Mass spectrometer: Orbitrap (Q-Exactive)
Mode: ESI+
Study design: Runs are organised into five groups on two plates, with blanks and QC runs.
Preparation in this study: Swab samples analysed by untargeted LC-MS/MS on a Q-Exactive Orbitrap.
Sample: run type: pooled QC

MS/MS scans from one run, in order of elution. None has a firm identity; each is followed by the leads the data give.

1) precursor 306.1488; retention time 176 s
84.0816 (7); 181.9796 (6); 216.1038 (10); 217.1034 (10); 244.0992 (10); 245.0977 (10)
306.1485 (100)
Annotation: Tentative composition C20H20NO2+. This ion alone may not settle the call.

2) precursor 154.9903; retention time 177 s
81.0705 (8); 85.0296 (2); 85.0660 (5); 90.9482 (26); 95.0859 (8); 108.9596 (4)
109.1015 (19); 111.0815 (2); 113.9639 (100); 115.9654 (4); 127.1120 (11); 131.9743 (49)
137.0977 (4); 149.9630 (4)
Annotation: Probably not a sample metabolite as such: iron adduct ion, FeC4H7N2O+.

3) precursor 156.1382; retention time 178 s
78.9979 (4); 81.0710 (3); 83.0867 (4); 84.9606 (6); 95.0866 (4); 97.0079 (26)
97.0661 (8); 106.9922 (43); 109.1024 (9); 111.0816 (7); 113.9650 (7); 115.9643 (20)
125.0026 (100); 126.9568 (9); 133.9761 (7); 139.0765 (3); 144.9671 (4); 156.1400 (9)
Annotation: Ion formula C9H18NO+; adduct and structure open. This scan alone may not settle the call. Some main peaks are unassigned, so the spectrum may be mixed.
